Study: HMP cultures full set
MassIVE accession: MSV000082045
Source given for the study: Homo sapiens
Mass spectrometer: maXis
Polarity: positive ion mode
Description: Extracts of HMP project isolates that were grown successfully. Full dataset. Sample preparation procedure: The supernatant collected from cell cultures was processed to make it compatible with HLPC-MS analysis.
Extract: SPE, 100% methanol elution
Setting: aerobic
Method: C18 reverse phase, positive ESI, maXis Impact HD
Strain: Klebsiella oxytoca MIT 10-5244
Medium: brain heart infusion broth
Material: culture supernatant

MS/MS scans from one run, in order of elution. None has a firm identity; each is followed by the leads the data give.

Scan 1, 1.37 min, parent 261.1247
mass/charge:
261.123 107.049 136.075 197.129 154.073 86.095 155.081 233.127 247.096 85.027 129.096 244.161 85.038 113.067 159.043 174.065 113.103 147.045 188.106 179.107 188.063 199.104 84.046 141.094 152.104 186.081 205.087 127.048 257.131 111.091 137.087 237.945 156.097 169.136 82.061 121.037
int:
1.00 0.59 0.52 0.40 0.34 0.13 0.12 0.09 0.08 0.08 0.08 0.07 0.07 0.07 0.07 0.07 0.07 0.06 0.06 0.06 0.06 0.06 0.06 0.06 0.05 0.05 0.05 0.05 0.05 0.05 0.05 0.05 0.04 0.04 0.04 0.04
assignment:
[C14H17N2O3+ precursor] [C7H7O+] [C8H10NO+] - [C7H10N2O2+•] [C5H12N+] [C7H11N2O2+] [C13H17N2O2+ (CO lost)] - [C4H5O2+] - - [C3H5N2O+] - [C10H7O2+] - - [C9H7O2+] [C12H14NO+ (C2H3NO2 lost)] [C11H15O2+ (C3H2N2O lost)] - - - - - - - - - [C6H11N2+] - - - - - -
Annotation: [M+H]+ of C14H16N2O3; a weak lead is cyclo(tyrosyl-prolyl), O=C1NC(Cc2ccc(O)cc2)C(=O)N2CCCC12 or something close to it. Confidence 0.57.
Ranked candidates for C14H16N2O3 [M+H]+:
  cyclo(tyrosyl-prolyl), O=C1NC(Cc2ccc(O)cc2)C(=O)N2CCCC12: 57%
  not listed: 43%

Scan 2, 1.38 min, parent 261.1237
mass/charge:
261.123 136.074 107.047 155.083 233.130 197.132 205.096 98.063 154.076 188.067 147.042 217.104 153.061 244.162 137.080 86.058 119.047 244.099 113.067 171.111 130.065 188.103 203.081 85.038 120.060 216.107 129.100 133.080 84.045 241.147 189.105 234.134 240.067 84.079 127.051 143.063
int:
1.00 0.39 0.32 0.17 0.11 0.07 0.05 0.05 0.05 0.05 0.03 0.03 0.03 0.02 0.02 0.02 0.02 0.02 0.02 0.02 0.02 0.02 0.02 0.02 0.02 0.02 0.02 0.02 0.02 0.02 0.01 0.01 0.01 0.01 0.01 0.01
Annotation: Composition C14H17N2O3+; not identified further. A better scan would help confirm this.

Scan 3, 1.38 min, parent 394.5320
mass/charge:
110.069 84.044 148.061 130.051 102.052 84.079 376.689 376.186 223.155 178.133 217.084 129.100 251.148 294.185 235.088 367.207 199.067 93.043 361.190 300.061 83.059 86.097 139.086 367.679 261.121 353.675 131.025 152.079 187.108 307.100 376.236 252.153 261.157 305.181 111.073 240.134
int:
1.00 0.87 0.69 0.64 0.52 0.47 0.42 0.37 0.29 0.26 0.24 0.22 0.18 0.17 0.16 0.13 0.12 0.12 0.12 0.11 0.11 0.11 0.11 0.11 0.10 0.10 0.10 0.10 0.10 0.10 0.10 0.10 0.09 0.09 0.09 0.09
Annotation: Small ions: 86.097 C5H12N+, 84.044 C4H6NO+. Possible markers: 84.044 (glutamate or glutamine fragment).

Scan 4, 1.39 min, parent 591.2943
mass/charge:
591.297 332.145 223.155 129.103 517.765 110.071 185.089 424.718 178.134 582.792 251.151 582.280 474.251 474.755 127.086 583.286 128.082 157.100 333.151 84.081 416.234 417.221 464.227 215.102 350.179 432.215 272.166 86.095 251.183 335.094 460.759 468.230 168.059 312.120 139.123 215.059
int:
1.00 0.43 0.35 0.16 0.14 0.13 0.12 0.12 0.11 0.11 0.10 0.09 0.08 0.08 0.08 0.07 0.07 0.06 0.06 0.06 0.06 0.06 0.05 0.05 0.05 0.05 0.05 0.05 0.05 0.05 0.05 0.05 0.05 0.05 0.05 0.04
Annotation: Small ions: 157.100 C12H13+, 139.123 C8H15N2+, 84.081 C5H10N+.

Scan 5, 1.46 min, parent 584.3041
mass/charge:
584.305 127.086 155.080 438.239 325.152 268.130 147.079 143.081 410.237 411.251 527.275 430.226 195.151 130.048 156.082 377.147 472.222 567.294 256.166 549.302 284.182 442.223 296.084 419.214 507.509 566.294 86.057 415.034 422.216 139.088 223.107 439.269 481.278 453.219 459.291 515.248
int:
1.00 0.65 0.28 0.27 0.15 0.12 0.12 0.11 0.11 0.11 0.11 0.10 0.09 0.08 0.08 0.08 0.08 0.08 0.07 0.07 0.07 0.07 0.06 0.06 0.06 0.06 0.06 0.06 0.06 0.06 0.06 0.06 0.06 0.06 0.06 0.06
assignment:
[C25H42N7O9+ precursor] [C6H11N2O+] [C7H11N2O2+] - [C16H23NO6+•] - [C10H11O+] [C6H11N2O2+] - - - - - - - - - - - - - [C14H32N7O9+] [C7H14N5O8+] - - [C25H40N7O8+ (H2O lost)] - - - - [C11H15N2O3+] - [C22H37N6O6+] [C22H33N2O8+] [C20H39N6O6+] -
Annotation: C25H42N7O9+; most likely C25H41N7O9 as [M+H]+. No structure assigned. Class: Polypeptides. A better scan would help confirm this. Confidence 0.91.

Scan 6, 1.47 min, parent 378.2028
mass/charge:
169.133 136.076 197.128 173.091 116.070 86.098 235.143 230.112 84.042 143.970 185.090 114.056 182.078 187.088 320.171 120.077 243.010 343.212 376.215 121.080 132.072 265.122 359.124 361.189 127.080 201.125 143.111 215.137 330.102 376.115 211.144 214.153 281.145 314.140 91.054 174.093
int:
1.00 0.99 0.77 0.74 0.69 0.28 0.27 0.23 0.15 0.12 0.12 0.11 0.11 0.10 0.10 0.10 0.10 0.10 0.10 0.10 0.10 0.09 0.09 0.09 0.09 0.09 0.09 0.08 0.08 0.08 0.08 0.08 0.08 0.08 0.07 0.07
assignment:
[C9H17N2O+] [C8H10NO+] [C10H17N2O2+] [C7H13N2O3+] [C5H10NO2+] - [C13H19N2O2+] [C9H16N3O4+] - - - [C5H8NO2+] - - [C17H24N2O4+•] - - - - - - [C18H17O2+] - - - - - [C10H19N2O3+] - - [C11H19N2O2+] [C10H20N3O2+] - - [C7H7+] -
Annotation: C19H28N3O5+; most likely C19H27N3O5 as [M+H]+. No structure assigned. Confidence 0.80.
Ranked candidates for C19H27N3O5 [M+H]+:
  Tyr-Val-Pro, CC(C)C(NC(=O)C(N)Cc1ccc(O)cc1)C(=O)N1CCCC1C(=O)O: 14%
  Val-Tyr-Pro, CC(C)C(N)C(=O)NC(Cc1ccc(O)cc1)C(=O)N1CCCC1C(=O)O: 13%
  CC=C(NC(=O)C(N)CC(C)C)C(=O)NC(Cc1ccc(O)cc1)C(=O)O (in silico): 3%
  not listed: 70%

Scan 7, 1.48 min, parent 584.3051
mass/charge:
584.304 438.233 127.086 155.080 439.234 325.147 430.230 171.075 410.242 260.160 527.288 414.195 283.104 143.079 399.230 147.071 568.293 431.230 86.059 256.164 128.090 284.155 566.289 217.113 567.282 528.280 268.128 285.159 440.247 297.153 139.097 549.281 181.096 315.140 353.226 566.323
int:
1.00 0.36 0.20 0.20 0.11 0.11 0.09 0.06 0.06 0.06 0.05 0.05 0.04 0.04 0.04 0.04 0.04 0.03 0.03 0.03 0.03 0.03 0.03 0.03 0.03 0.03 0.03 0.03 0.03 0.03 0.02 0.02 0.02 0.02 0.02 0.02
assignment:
[C28H43N5NaO7+ precursor] - [C6H11N2O+] - - - - [C7H11N2O3+] - - [C28H39N4O6+ (H4NNaO lost)] - - [C4H12N2NaO2+] - - - - [C4H8NO+] - - - [C28H41N5NaO6+ (H2O lost)] - [C28H40N4NaO7+ (NH3 lost)] - - - - - [C6H11N4+] - [C9H13N2O2+] - - -
Annotation: Best ion formula, uncertain: C28H43N5NaO7+. Confidence 0.58.

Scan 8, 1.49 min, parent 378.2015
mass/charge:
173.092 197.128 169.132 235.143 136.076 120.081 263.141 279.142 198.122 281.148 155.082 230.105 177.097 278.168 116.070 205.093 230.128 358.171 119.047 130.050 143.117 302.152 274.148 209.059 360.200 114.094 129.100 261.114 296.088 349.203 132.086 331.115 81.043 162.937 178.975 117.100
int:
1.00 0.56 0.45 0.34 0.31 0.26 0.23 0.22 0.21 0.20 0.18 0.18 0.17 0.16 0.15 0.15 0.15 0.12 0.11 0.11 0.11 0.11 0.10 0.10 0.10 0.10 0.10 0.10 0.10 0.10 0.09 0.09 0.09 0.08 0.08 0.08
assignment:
[C7H13N2O3+] [C10H17N2O2+] [C9H17N2O+] [C13H19N2O2+] [C8H10NO+] - [C17H17N3+•] - [C9H16N3O2+] [C14H21N2O4+ (C5H7NO lost)] [C7H11N2O2+] [C13H14N2O2+•] - [C11H24N3O5+] [C5H10NO2+] - [C13H16N3O+] - [C6H5N3+•] [C5H8NO3+] [C7H15N2O+] [C18H22O4+•] - - - - - - - - - - - - - -
Annotation: [M+H]+ of C19H27N3O5; a weak lead is Tyr-Val-Pro, CC(C)C(NC(=O)C(N)Cc1ccc(O)cc1)C(=O)N1CCCC1C(=O)O or something close to it. Class: Carboxylic acids and derivatives. A better scan would help confirm this. Confidence 0.65.
Ranked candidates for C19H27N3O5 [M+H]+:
  Tyr-Val-Pro, CC(C)C(NC(=O)C(N)Cc1ccc(O)cc1)C(=O)N1CCCC1C(=O)O: 65%
  Val-Tyr-Pro, CC(C)C(N)C(=O)NC(Cc1ccc(O)cc1)C(=O)N1CCCC1C(=O)O: 4%
  not listed: 31%

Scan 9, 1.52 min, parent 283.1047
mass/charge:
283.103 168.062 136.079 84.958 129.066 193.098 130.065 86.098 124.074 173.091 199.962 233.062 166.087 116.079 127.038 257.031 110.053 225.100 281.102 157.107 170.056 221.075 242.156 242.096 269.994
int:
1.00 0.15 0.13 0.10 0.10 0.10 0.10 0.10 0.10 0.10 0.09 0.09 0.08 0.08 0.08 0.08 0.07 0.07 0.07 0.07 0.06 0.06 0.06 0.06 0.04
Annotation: Composition C14H16N2NaO3+; not identified further. Another ion of the same compound would help confirm this.

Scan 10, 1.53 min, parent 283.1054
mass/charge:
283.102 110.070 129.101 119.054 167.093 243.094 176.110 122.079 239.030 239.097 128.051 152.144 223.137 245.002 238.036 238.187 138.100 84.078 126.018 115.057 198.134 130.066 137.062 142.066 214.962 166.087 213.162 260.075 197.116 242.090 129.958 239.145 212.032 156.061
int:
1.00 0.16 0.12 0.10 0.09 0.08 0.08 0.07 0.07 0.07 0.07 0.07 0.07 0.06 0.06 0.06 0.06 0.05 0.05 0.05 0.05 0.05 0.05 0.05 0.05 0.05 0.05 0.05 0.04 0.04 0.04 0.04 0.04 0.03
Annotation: Composition C14H16N2NaO3+; not identified further. Another ion of the same compound would help confirm this.

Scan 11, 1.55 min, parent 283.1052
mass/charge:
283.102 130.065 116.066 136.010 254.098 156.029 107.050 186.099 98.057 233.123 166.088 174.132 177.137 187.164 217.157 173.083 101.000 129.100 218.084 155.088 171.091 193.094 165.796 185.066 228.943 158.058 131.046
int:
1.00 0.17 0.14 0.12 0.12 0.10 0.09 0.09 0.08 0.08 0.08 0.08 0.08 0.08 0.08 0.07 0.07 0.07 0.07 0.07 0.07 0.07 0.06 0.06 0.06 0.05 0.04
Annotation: Composition C14H16N2NaO3+; not identified further. Another ion of the same compound would help confirm this.

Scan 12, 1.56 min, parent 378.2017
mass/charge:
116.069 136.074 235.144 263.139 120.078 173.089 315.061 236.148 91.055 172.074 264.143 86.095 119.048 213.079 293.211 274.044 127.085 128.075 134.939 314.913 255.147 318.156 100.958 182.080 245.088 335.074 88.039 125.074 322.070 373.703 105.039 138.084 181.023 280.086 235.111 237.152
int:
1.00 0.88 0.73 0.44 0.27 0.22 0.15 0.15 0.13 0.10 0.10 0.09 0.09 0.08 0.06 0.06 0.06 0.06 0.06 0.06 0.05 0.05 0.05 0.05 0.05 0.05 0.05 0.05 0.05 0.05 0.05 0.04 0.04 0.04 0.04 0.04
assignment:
[C5H10NO2+] [C8H10NO+] [C13H19N2O2+] [C14H19N2O3+] - - - - [C7H7+] [C11H10NO+] - [C5H12N+] [C8H7O+] - - - - - - - [C16H19N2O+] - - [C9H12NO3+] - - [C3H6NO2+] - - - - - [C7H5N2O4+] - [C17H15O+] -
Annotation: [M+H]+ of C19H27N3O5; a weak lead is Tyr-Val-Pro, CC(C)C(NC(=O)C(N)Cc1ccc(O)cc1)C(=O)N1CCCC1C(=O)O or something close to it. Class: Carboxylic acids and derivatives. Confidence 0.64.
Ranked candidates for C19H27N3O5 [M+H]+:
  Tyr-Val-Pro, CC(C)C(NC(=O)C(N)Cc1ccc(O)cc1)C(=O)N1CCCC1C(=O)O: 64%
  Val-Tyr-Pro, CC(C)C(N)C(=O)NC(Cc1ccc(O)cc1)C(=O)N1CCCC1C(=O)O: 6%
  not listed: 30%

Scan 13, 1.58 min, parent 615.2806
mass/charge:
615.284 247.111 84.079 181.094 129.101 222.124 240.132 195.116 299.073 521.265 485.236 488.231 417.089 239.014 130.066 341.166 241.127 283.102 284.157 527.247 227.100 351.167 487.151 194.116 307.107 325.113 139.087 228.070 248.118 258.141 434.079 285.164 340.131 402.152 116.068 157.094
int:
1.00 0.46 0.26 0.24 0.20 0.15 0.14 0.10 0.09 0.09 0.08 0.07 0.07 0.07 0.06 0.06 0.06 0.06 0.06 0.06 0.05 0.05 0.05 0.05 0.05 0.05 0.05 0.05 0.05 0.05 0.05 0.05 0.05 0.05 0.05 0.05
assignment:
[C26H43N6O9S+ precursor] - - - [C6H13N2O+] [C11H16N3O2+] - - - - - - - - [C9H8N+] - - - - - - - [C19H27N4O9S+] [C11H16NO2+] - - [C7H11N2O+] - - [C6H20N5O6+] - - [C15H22N3O4S+] - - -
Annotation: C26H43N6O9S+; most likely C26H42N6O9S as [M+H]+. No structure assigned. A better scan would help confirm this. Confidence 0.82.

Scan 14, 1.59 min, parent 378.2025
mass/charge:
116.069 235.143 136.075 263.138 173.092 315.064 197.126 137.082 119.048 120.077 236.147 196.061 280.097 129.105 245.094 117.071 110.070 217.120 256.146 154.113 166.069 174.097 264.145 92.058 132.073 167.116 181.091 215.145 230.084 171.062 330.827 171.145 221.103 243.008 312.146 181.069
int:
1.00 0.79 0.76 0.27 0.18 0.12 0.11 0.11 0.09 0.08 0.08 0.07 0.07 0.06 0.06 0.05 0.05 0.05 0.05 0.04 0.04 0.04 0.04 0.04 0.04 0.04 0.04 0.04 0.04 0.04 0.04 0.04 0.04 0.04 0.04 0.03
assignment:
[C5H10NO2+] [C13H19N2O2+] [C8H10NO+] [C14H19N2O3+] [C7H13N2O3+] - - [C8H11NO+•] - - - [C9H10NO4+] - - - - [C5H8N3+] - - - - - - - - - - - - - - - - - - -
Annotation: [M+H]+ of C19H27N3O5; a weak lead is Tyr-Val-Pro, CC(C)C(NC(=O)C(N)Cc1ccc(O)cc1)C(=O)N1CCCC1C(=O)O or something close to it. Confidence 0.65.
Ranked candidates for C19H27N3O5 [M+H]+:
  Tyr-Val-Pro, CC(C)C(NC(=O)C(N)Cc1ccc(O)cc1)C(=O)N1CCCC1C(=O)O: 65%
  Val-Tyr-Pro, CC(C)C(N)C(=O)NC(Cc1ccc(O)cc1)C(=O)N1CCCC1C(=O)O: 6%
  not listed: 29%

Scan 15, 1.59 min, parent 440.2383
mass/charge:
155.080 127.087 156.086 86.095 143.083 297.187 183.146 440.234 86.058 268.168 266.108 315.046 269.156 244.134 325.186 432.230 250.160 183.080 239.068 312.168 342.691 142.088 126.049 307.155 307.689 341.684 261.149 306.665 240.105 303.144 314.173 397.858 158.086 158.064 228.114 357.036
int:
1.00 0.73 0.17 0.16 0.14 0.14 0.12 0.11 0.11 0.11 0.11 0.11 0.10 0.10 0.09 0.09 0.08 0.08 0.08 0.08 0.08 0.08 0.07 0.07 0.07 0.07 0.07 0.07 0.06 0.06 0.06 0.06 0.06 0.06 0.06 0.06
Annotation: Small ions: 127.087 C6H11N2O+, 86.095 C5H12N+. Possible markers: 86.095 (leucine or isoleucine immonium).

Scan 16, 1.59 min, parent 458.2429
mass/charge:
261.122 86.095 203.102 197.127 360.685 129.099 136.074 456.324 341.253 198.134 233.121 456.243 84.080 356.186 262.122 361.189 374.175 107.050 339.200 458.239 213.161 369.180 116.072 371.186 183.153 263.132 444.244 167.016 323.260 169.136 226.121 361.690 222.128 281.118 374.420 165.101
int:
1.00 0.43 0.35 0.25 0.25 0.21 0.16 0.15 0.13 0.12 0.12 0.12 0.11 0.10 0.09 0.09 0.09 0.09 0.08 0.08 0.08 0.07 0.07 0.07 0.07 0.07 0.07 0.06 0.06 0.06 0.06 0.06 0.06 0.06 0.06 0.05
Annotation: Small ions: 107.050 C7H7O+, 86.095 C5H12N+, 84.080 C5H10N+. Possible markers: 86.095 (leucine or isoleucine immonium).
